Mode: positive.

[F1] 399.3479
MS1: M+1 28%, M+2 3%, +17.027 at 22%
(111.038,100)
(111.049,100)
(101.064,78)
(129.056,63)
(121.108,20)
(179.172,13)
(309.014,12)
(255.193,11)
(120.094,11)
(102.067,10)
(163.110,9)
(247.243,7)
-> Ion formula C24H47O4+; adduct and structure open. A better scan would help confirm this. Much of the strong signal is not assigned to this ion. Eluted at 3.6 min. Collision energy 20.

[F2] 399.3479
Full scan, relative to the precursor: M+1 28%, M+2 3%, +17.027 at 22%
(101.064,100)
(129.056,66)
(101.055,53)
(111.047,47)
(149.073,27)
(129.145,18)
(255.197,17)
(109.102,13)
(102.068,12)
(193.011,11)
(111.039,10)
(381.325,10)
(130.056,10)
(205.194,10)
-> Ion formula C24H47O4+; adduct and structure open. A better scan would help confirm this. Much of the strong signal is not assigned to this ion. Eluted at 3.6 min. Collision energy 20.

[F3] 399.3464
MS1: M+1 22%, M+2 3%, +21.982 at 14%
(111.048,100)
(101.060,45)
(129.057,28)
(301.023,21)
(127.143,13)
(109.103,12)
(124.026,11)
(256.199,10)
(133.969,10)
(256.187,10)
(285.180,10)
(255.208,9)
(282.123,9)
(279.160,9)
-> Best ion formula, uncertain: C24H47O4+. Much of the strong signal is not assigned to this ion. Eluted at 3.6 min. Collision energy 20.

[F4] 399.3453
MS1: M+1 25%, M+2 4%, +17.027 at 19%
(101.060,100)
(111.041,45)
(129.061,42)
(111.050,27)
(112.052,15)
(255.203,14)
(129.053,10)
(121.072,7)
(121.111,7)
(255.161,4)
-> Ion formula C24H47O4+; adduct and structure open. A better scan would help confirm this. Much of the strong signal is not assigned to this ion. Eluted at 3.7 min. Collision energy 20.

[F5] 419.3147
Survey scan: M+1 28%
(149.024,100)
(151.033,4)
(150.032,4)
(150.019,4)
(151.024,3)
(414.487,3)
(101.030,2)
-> C26H43O4+; most likely C26H42O4 as [M+H]+. No structure assigned. Class: Benzene and substituted derivatives. A better scan would help confirm this. (p = 0.91). Eluted at 3.6 min. Collision energy 20.
Possible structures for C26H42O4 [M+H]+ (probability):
- Diisononyl phthalate, CC(C)CCCCCCOC(=O)c1ccccc1C(=O)OCCCCCCC(C)C: 0.30
- Octyl decyl phthalate, CCCCCCCCCCOC(=O)c1ccccc1C(=O)OCCCCCCCC: 0.03
- Dinonyl phthalate, CCCCCCCCCOC(=O)c1ccccc1C(=O)OCCCCCCCCC: 0.03
- something else: 0.64
Assigned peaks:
- m/z 149.024 C8H5O3+

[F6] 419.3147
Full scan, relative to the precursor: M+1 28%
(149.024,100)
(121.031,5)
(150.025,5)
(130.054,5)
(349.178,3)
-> C26H43O4+; most likely C26H42O4 as [M+H]+. No structure assigned. Class: Benzene and substituted derivatives. A better scan would help confirm this. (p = 0.91). Eluted at 3.6 min. Collision energy 20.
Possible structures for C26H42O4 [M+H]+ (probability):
- Diisononyl phthalate, CC(C)CCCCCCOC(=O)c1ccccc1C(=O)OCCCCCCC(C)C: 0.30
- Octyl decyl phthalate, CCCCCCCCCCOC(=O)c1ccccc1C(=O)OCCCCCCCC: 0.03
- Dinonyl phthalate, CCCCCCCCCOC(=O)c1ccccc1C(=O)OCCCCCCCCC: 0.03
- something else: 0.64
Assigned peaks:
- m/z 149.024 C8H5O3+

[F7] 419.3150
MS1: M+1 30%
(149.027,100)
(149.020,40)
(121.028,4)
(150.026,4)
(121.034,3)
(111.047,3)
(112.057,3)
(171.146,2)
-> Ion formula C26H43O4+; adduct and structure open. Much of the strong signal is not assigned to this ion. Eluted at 3.6 min. Collision energy 20.

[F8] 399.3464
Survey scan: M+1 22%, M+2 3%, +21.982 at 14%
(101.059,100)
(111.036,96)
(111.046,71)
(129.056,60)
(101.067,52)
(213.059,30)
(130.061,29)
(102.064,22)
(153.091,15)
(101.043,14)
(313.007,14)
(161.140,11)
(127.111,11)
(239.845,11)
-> Best ion formula, uncertain: C24H47O4+. Much of the strong signal is not assigned to this ion. Eluted at 3.6 min. Collision energy 20.

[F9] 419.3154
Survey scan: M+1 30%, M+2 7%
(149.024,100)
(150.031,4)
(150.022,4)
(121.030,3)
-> C26H43O4+; most likely C26H42O4 as [M+H]+. No structure assigned. Class: Benzene and substituted derivatives. (p = 0.98). Eluted at 3.6 min. Collision energy 20.
Possible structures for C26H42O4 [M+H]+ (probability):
- Diisononyl phthalate, CC(C)CCCCCCOC(=O)c1ccccc1C(=O)OCCCCCCC(C)C: 0.30
- Octyl decyl phthalate, CCCCCCCCCCOC(=O)c1ccccc1C(=O)OCCCCCCCC: 0.03
- Dinonyl phthalate, CCCCCCCCCOC(=O)c1ccccc1C(=O)OCCCCCCCCC: 0.03
- something else: 0.64
Assigned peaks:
- m/z 149.024 C8H5O3+

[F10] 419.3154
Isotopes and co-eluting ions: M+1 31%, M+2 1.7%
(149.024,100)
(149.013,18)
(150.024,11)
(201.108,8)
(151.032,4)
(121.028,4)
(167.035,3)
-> C26H43O4+; most likely C26H42O4 as [M+H]+. No structure assigned. Class: Benzene and substituted derivatives. (p = 0.89). Eluted at 3.6 min. Collision energy 20.
Possible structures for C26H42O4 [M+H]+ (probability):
- Diisononyl phthalate, CC(C)CCCCCCOC(=O)c1ccccc1C(=O)OCCCCCCC(C)C: 0.30
- Octyl decyl phthalate, CCCCCCCCCCOC(=O)c1ccccc1C(=O)OCCCCCCCC: 0.04
- Dinonyl phthalate, CCCCCCCCCOC(=O)c1ccccc1C(=O)OCCCCCCCCC: 0.03
- something else: 0.63
Assigned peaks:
- m/z 121.028 C7H5O2+
- m/z 149.024 C8H5O3+

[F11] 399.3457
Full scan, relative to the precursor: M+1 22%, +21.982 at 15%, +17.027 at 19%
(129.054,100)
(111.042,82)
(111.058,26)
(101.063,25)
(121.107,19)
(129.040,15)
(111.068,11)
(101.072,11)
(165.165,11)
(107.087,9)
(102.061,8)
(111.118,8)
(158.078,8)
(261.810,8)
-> Best ion formula, uncertain: C24H47O4+. Much of the strong signal is not assigned to this ion. Eluted at 3.6 min. Collision energy 20.

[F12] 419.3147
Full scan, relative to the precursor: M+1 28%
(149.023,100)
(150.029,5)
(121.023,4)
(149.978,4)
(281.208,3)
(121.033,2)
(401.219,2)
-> C26H43O4+; most likely C26H42O4 as [M+H]+. No structure assigned. Class: Benzene and substituted derivatives. A better scan would help confirm this. (p = 0.91). Eluted at 3.6 min. Collision energy 20.
Possible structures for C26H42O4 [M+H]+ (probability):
- Diisononyl phthalate, CC(C)CCCCCCOC(=O)c1ccccc1C(=O)OCCCCCCC(C)C: 0.30
- Octyl decyl phthalate, CCCCCCCCCCOC(=O)c1ccccc1C(=O)OCCCCCCCC: 0.03
- Dinonyl phthalate, CCCCCCCCCOC(=O)c1ccccc1C(=O)OCCCCCCCCC: 0.03
- something else: 0.64
Assigned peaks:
- m/z 149.023 C8H5O3+

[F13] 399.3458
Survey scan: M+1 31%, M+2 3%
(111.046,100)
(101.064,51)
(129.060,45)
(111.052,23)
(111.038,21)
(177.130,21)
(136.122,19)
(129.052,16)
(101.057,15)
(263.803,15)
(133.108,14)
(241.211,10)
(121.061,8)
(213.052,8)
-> Ion formula C24H47O4+; adduct and structure open. A better scan would help confirm this. Much of the strong signal is not assigned to this ion. Eluted at 3.6 min. Collision energy 20.

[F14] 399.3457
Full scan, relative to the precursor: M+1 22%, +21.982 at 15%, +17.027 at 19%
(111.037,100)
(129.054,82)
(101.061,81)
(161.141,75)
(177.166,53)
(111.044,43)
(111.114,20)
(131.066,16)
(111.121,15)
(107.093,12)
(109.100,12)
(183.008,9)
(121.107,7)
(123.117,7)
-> Best ion formula, uncertain: C24H47O4+. Much of the strong signal is not assigned to this ion. Eluted at 3.6 min. Collision energy 20.

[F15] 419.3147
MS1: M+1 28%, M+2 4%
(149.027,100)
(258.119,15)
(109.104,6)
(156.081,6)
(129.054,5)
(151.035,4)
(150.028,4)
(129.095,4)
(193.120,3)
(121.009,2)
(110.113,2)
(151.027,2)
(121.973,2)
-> Best ion formula, uncertain: C26H43O4+. Much of the strong signal is not assigned to this ion. Eluted at 3.7 min. Collision energy 20.

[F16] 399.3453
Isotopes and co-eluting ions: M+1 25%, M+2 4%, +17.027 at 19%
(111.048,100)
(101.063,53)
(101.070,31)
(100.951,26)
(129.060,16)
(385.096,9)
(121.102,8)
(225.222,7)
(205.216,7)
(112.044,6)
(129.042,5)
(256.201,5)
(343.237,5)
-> Ion formula C24H47O4+; adduct and structure open. A better scan would help confirm this. Much of the strong signal is not assigned to this ion. Eluted at 3.7 min. Collision energy 20.

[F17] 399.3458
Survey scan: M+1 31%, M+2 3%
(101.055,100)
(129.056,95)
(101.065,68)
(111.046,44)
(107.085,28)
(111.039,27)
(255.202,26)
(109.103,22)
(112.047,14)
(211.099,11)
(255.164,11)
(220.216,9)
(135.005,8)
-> Best ion formula, uncertain: C24H47O4+. A better scan would help confirm this. Much of the strong signal is not assigned to this ion. Eluted at 3.6 min. Collision energy 20.

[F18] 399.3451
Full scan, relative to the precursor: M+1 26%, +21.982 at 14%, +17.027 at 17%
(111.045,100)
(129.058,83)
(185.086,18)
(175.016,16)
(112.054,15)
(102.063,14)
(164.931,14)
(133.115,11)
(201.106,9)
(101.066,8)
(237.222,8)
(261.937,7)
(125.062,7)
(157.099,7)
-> Best ion formula, uncertain: C24H47O4+. A better scan would help confirm this. Much of the strong signal is not assigned to this ion. Eluted at 3.7 min. Collision energy 20.

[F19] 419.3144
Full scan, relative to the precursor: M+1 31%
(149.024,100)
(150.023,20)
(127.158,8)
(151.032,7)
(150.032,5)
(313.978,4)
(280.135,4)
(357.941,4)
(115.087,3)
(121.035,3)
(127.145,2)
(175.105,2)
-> C26H43O4+; most likely C26H42O4 as [M+H]+. No structure assigned. Class: Benzene and substituted derivatives. A better scan would help confirm this. (p = 0.89). Eluted at 3.7 min. Collision energy 20.
Possible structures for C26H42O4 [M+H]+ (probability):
- Diisononyl phthalate, CC(C)CCCCCCOC(=O)c1ccccc1C(=O)OCCCCCCC(C)C: 0.13
- bis(2,3-dimethylheptan-2-yl) benzene-1,2-dicarboxylate, CCCCC(C)C(C)(C)OC(=O)c1ccccc1C(=O)OC(C)(C)C(C)CCCC: 0.05
- 2-(16-methylheptadecoxycarbonyl)benzoic acid, CC(C)CCCCCCCCCCCCCCCOC(=O)c1ccccc1C(=O)O: 0.03
- something else: 0.79
Assigned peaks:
- m/z 149.024 C8H5O3+

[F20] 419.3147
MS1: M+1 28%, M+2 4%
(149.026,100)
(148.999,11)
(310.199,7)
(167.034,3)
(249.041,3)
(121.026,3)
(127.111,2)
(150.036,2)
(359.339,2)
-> Ion formula C26H43O4+; adduct and structure open. A better scan would help confirm this. Much of the strong signal is not assigned to this ion. Eluted at 3.7 min. Collision energy 20.

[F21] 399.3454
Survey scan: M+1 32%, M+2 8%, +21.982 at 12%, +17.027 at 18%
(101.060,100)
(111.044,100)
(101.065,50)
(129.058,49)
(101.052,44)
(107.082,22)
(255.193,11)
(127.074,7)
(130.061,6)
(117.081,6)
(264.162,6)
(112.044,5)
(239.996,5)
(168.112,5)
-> C24H47O4+; most likely C24H46O4 as [M+H]+. No structure assigned. Class: Fatty Acyls. A better scan would help confirm this. (p = 0.90). Eluted at 3.6 min. Collision energy 20.
Possible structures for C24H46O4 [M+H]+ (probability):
- bis(7-methyloctyl) hexanedioate, CC(C)CCCCCCOC(=O)CCCCC(=O)OCCCCCCC(C)C: 0.10
- 6-octadecoxy-6-oxohexanoic acid, CCCCCCCCCCCCCCCCCCOC(=O)CCCCC(=O)O: 0.04
- something else: 0.86
Assigned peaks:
- m/z 101.060 C5H9O2+
- m/z 111.044 C6H7O2+

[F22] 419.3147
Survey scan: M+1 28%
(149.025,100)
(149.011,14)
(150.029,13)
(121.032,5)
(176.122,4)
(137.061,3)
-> Ion formula C26H43O4+; adduct and structure open. A better scan would help confirm this. Much of the strong signal is not assigned to this ion. Eluted at 3.6 min. Collision energy 20.

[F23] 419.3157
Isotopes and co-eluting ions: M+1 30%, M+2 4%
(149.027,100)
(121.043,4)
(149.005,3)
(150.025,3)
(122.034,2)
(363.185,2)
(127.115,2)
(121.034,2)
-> Best ion formula, uncertain: C26H43O4+. Much of the strong signal is not assigned to this ion. Eluted at 3.7 min. Collision energy 20.

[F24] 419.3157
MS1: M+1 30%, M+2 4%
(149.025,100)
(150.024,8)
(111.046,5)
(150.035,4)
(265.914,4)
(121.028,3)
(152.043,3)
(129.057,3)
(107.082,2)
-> Ion formula C26H43O4+; adduct and structure open. A better scan would help confirm this. Much of the strong signal is not assigned to this ion. Eluted at 3.7 min. Collision energy 20.

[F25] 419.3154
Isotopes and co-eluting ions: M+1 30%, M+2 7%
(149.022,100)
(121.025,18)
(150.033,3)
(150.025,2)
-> C26H43O4+; most likely C26H42O4 as [M+H]+. No structure assigned. Class: Benzene and substituted derivatives. (p = 0.98). Eluted at 3.6 min. Collision energy 20.
Possible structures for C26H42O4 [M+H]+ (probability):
- Diisononyl phthalate, CC(C)CCCCCCOC(=O)c1ccccc1C(=O)OCCCCCCC(C)C: 0.30
- Octyl decyl phthalate, CCCCCCCCCCOC(=O)c1ccccc1C(=O)OCCCCCCCC: 0.03
- Dinonyl phthalate, CCCCCCCCCOC(=O)c1ccccc1C(=O)OCCCCCCCCC: 0.03
- something else: 0.64
Assigned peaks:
- m/z 149.022 C8H5O3+

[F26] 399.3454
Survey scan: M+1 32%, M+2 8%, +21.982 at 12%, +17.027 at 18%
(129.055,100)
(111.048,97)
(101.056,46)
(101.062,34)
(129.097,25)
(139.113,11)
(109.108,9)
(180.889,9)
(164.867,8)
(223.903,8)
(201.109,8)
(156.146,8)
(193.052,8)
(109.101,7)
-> Ion formula C24H47O4+; adduct and structure open. A better scan would help confirm this. Much of the strong signal is not assigned to this ion. Eluted at 3.6 min. Collision energy 20.

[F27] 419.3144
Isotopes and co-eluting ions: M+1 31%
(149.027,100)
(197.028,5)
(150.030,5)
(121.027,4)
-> Ion formula C26H43O4+; adduct and structure open. A better scan would help confirm this. Much of the strong signal is not assigned to this ion. Eluted at 3.7 min. Collision energy 20.

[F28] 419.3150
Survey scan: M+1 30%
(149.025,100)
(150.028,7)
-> Ion formula C26H43O4+; adduct and structure open. A better scan would help confirm this. Much of the strong signal is not assigned to this ion. Eluted at 3.6 min. Collision energy 20.

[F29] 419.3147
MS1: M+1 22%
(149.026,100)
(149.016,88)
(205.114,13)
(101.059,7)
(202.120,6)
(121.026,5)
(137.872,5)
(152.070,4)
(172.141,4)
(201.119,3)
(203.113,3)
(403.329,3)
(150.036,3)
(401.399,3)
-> Ion formula C26H43O4+; adduct and structure open. Much of the strong signal is not assigned to this ion. Eluted at 3.7 min. Collision energy 20.

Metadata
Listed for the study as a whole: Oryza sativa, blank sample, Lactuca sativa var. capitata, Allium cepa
Acquired on: Waters Xevo G2 Q-Tof
Sample: organism: Sesamum indicum; tissue: seed
Study: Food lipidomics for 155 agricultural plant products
